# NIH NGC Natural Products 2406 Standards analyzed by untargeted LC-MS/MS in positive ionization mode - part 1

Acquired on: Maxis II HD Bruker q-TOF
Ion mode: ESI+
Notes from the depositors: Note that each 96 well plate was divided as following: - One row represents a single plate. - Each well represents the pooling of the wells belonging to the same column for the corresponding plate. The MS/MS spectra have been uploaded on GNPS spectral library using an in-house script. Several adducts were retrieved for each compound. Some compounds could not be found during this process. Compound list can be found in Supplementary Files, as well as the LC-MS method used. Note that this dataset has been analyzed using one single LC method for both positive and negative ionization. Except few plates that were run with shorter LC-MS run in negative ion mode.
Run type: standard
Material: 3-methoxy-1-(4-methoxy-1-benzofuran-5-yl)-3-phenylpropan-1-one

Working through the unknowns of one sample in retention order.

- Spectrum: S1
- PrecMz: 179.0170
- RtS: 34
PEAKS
99.0012 8, 100.1104 9, 101.0021 100 "C2H6NaOS+ loss of C2H6OS"
101.1170 8, 119.0139 12, 129.9654 7
140.0113 22, 141.0046 8 "C3H9O2S2+ loss of CH3Na", 142.9749 12
143.9880 16, 159.0095 33, 177.0162 7
-> Ion formula probably C4H12NaO2S2+. A better scan would help confirm this.

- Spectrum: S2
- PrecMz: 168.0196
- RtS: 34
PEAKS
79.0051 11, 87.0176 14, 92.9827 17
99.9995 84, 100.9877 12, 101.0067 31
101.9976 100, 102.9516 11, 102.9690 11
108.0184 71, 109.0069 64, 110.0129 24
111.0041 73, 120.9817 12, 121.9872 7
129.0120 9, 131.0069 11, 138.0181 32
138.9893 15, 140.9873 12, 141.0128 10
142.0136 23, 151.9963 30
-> Probably not a sample metabolite as such: magnesium adduct ion, MgC5H8N2OS+.

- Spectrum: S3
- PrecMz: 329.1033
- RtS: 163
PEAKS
137.0250 4 "C7H5O3+", 163.0395 6 "C9H7O3+", 178.0635 6
184.0507 4, 197.0556 3, 200.0471 17
211.0408 9 "C13H7O3+", 212.0492 5, 215.0340 5 "C12H7O4+"
215.0729 3, 227.0741 3, 228.0420 12
239.0327 23, 240.0394 4, 243.0633 15 "C14H11O4+ loss of C4H6O2"
253.0533 5, 267.0212 5, 271.0591 25 "C15H11O5+ loss of C3H6O"
272.0701 4, 283.0638 5, 284.0288 12
296.0737 3, 299.0531 100 "C16H11O6+ loss of C2H6", 300.0572 8
313.0729 5 "C17H13O6+ loss of CH4", 314.0786 39, 315.0800 7
329.1026 94 "precursor"
-> Likely formula C18H16O6 ([M+H]+, ion C18H17O6+).
Candidates for C18H16O6 [M+H]+, with the chance of each: 7-Hydroxy-2',4',5'-trimethoxyisoflavone, COc1cc(OC)c(-c2coc3cc(O)ccc3c2=O)cc1OC (34%); not listed (66%)

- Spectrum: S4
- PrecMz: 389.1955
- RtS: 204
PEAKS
168.0579 23, 172.9510 16, 186.0254 14
186.0654 17, 197.0571 20, 199.0718 22
213.0544 14 "C13H9O3+", 213.0936 14 "C14H13O2+", 223.0809 14
225.0529 19, 226.0588 28, 227.0691 56 "C14H11O3+"
240.0748 14, 244.0691 19, 245.0730 16
255.0687 17, 257.0428 18, 259.0984 26 "C15H15O4+"
271.1237 14, 272.0704 22, 273.1106 16 "C16H17O4+"
287.0922 100 "C16H15O5+", 288.0971 20, 301.1104 33 "C17H17O5+ loss of C5H12O"
319.1166 17 "C17H19O6+ loss of C5H10", 325.1464 13 "C20H21O4+ loss of C2H8O2", 357.1672 15 "C21H25O5+ loss of CH4O"
389.1922 69 "precursor"
-> Likely Gomisin J, COc1c(O)cc2c(c1OC)-c1c(cc(O)c(OC)c1OC)CC(C)C(C)C2 (C22H28O6, [M+H]+). Class: Tannins.
Candidates for C22H28O6 [M+H]+, with the chance of each: Gomisin J, COc1c(O)cc2c(c1OC)-c1c(cc(O)c(OC)c1OC)CC(C)C(C)C2 (73%); Arisanschinin F, COc1cc2c(c(O)c1OC)-c1c(cc(O)c(OC)c1OC)CC(C)C(C)C2 (11%); COc1cc2c(c(OC)c1O)-c1c(cc(O)c(OC)c1OC)CC(C)C(C)C2 (5%); not listed (11%)

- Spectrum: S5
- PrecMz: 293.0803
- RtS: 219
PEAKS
105.0349 6 "C7H5O+", 145.0301 7 "C9H5O2+", 165.0667 6
166.0739 4, 193.0681 4, 194.0714 5
221.0564 18, 222.0620 4, 249.0536 11 "C16H9O3+ loss of C2H4O"
250.0605 12, 277.0476 100 "C17H9O4+ loss of CH4", 278.0554 75
279.0620 8 "C17H11O4+ loss of CH2", 293.0804 84 "precursor"
-> [M+H]+ of C18H12O4; best candidate, uncertain: karanjin, COc1c(-c2ccccc2)oc2c(ccc3occc32)c1=O. Class: Flavonoids.
Candidates for C18H12O4 [M+H]+, with the chance of each: karanjin, COc1c(-c2ccccc2)oc2c(ccc3occc32)c1=O (51%); 7-methoxy-8-phenylfuro[3,2-h]chromen-6-one, COc1c(-c2ccccc2)oc2c(ccc3ccoc32)c1=O (13%); Ponganone XI, COc1c(-c2ccccc2)oc2cc3occc3cc2c1=O (9%); CCc1c(C2=C=CC=C2)oc2c(cc(O)c3occc32)c1=O (in silico) (4%); not listed (23%)

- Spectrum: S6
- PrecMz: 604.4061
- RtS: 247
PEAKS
71.0823 9, 87.0436 30 "C4H7O2+", 89.0581 15 "C4H9O2+"
103.0383 72 "C4H7O3+", 104.0423 9, 107.0491 8 "C7H7O+"
121.0629 31, 131.0711 17 "C6H11O3+", 133.0877 15 "C6H13O3+"
135.0811 15 "C9H11O+", 147.0649 26 "C6H11O4+", 149.0944 8 "C10H13O+"
163.0955 8 "C7H15O4+", 165.0974 7, 175.0959 20 "C8H15O4+"
209.1161 9 "C12H17O3+", 211.1353 10, 235.1199 12
247.2073 58 "C17H27O+", 248.2171 7, 279.1444 10 "C12H23O7+"
291.2318 69 "C19H31O2+", 292.2357 11, 335.2560 15 "C21H35O3+"
415.2377 8 "C21H35O8+", 461.2445 24, 587.3770 36 "C31H55O10+ loss of NH3"
604.4095 100 "precursor"
-> Tentatively CCCCCCCCCc1ccc(OCCOCCOCCOCCOCCOCCOCCOCC(=O)O)cc1 or a related isomer (C31H54O10, [M+NH4]+). Class: Phenol ethers.
Candidates for C31H54O10 [M+NH4]+, with the chance of each: CCCCCCCCCc1ccc(OCCOCCOCCOCCOCCOCCOCCOCC(=O)O)cc1 (39%); CCC(C)CCC(CC)c1ccc(OCCOCCOCCOCCOCCOCCOCCOCC(=O)O)cc1 (5%); CCCCCCC(C)(C)c1ccc(OCCOCCOCCOCCOCCOCCOCCOCC(=O)O)cc1 (in silico) (3%); not listed (53%)

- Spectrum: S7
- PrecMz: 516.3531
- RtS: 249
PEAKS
71.0860 30 "C5H11+", 85.1002 12 "C6H13+", 87.0423 15 "C4H7O2+"
93.0721 14, 103.0375 90 "C4H7O3+", 105.0685 11 "C8H9+"
119.0865 16 "C9H11+", 121.0649 38 "C8H9O+", 131.0735 13
133.0824 19, 135.0792 19 "C9H11O+", 147.0816 22 "C10H11O+"
163.1117 12 "C11H15O+", 165.0918 32 "C10H13O2+", 177.0916 21 "C11H13O2+"
191.0921 11 "C8H15O5+", 207.1205 15 "C9H19O5+", 209.1178 13 "C12H17O3+"
221.1130 14, 241.1437 51 "C13H21O4+", 247.2053 50 "C17H27O+"
248.2038 13 "C16H26NO+", 291.2280 20, 309.1660 14
327.1833 16 "C17H27O6+", 373.1860 100 "C18H29O8+", 499.3168 24
516.3472 37 "precursor"
-> Tentatively CCCCCCCCCc1ccc(OCCOCCOCCOCCOCCOCC(=O)O)cc1 or a related isomer (C27H46O8, [M+NH4]+). A better scan would help confirm this.
Candidates for C27H46O8 [M+NH4]+, with the chance of each: CCCCCCCCCc1ccc(OCCOCCOCCOCCOCCOCC(=O)O)cc1 (34%); CCC(C)CCC(CC)c1ccc(OCCOCCOCCOCCOCCOCC(=O)O)cc1 (7%); not listed (59%)

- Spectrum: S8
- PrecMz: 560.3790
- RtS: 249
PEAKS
71.0821 19, 89.0586 10 "C4H9O2+", 91.0578 10
103.0386 100 "C4H7O3+", 121.0661 42 "C8H9O+", 133.0867 16 "C6H13O3+"
135.0801 27 "C9H11O+", 147.0687 15, 149.1002 14
164.1518 9, 165.0896 28 "C10H13O2+", 175.0966 28 "C8H15O4+"
179.1058 16 "C11H15O2+", 191.0928 31 "C8H15O5+", 209.1126 11
235.1145 13 "C17H15O+", 247.2027 32, 277.1423 10 "C16H21O4+"
285.1774 13, 291.2290 48 "C19H31O2+", 353.1988 11
355.1946 8 "C15H31O9+", 356.1820 9, 371.2069 15 "C19H31O7+"
417.2133 44 "C20H33O9+", 475.5294 10, 543.3572 23 "C29H51O9+ loss of NH3"
560.3817 66 "precursor"
-> Tentatively CCCCCCCCCc1ccc(OCCOCCOCCOCCOCCOCCOCC(=O)O)cc1 or a related isomer (C29H50O9, [M+NH4]+).
Candidates for C29H50O9 [M+NH4]+, with the chance of each: CCCCCCCCCc1ccc(OCCOCCOCCOCCOCCOCCOCC(=O)O)cc1 (26%); CCC(C)CCC(CC)c1ccc(OCCOCCOCCOCCOCCOCCOCC(=O)O)cc1 (10%); CCCCCCC(C)(C)c1ccc(OCCOCCOCCOCCOCCOCCOCC(=O)O)cc1 (in silico) (3%); not listed (61%)

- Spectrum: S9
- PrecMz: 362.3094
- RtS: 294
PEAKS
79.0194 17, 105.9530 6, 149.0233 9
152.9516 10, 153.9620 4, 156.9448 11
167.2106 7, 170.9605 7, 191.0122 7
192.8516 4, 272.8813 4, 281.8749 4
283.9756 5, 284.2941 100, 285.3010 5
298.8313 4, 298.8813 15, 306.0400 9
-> Ion formula probably C23H40NO2+. A better scan would help confirm this.

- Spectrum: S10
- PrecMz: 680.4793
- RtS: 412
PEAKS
147.1163 4, 251.0437 5, 327.0703 9
383.1371 17 "C22H24O4P+", 439.2001 37 "C26H32O4P+", 440.2017 5
495.2617 65 "C30H40O4P+", 496.2711 16, 551.3275 39 "C34H48O4P+"
552.3256 8 "C33H47NO4P+", 607.3863 51 "C38H56O4P+ loss of C4H11N", 608.3948 15
663.3830 8, 663.4515 100 "C42H64O4P+ loss of NH3", 664.4576 36
665.4491 5
-> Likely Tris(2,4-di-tert-butylphenyl)phosphate, CC(C)(C)c1ccc(OP(=O)(Oc2ccc(C(C)(C)C)cc2C(C)(C)C)Oc2ccc(C(C)(C)C)cc2C(C)(C)C)c(C(C)(C)C)c1 (C42H63O4P, [M+NH4]+). Class: Organic phosphoric acids and derivatives.
Candidates for C42H63O4P [M+NH4]+, with the chance of each: Tris(2,4-di-tert-butylphenyl)phosphate, CC(C)(C)c1ccc(OP(=O)(Oc2ccc(C(C)(C)C)cc2C(C)(C)C)Oc2ccc(C(C)(C)C)cc2C(C)(C)C)c(C(C)(C)C)c1 (84%); not listed (16%)

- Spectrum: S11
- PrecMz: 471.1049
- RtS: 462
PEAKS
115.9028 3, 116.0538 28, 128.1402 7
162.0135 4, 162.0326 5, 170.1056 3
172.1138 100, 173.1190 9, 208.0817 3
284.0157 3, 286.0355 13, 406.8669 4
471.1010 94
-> Probably not a sample metabolite as such: aluminium adduct ion, AlC17H25O12Na+.

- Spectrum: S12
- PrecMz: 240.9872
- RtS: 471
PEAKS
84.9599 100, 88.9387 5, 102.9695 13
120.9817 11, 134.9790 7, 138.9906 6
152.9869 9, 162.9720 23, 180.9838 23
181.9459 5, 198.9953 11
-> Reads as inorganic or metal-containing ion.

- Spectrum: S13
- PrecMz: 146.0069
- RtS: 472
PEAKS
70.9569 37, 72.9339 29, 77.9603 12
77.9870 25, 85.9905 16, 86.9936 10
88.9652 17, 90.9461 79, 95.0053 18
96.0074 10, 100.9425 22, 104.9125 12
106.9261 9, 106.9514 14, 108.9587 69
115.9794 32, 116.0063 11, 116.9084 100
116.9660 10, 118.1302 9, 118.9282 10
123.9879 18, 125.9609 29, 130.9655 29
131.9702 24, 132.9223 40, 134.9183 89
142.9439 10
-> Reads as inorganic or metal-containing ion. A better scan would help confirm this.

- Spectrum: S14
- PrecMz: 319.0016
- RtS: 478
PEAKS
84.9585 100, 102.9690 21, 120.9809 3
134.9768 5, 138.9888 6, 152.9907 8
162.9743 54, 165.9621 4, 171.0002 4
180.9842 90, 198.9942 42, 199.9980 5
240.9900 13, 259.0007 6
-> Reads as inorganic or metal-containing ion.

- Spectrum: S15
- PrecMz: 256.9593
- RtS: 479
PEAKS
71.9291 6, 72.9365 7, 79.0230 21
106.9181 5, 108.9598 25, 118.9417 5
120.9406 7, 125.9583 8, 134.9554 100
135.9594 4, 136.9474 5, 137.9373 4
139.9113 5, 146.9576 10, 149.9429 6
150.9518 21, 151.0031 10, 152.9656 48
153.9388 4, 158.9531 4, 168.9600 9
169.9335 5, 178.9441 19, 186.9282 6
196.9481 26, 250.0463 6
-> Reads as inorganic or metal-containing ion. A better scan would help confirm this.

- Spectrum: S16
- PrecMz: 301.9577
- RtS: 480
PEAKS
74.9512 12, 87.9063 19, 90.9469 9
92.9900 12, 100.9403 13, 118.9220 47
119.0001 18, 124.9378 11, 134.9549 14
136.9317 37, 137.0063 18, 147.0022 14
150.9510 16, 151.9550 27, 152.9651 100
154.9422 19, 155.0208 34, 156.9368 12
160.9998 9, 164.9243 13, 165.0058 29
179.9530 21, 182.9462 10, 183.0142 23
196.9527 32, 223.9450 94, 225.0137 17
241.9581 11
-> Reads as inorganic or metal-containing ion. A better scan would help confirm this.
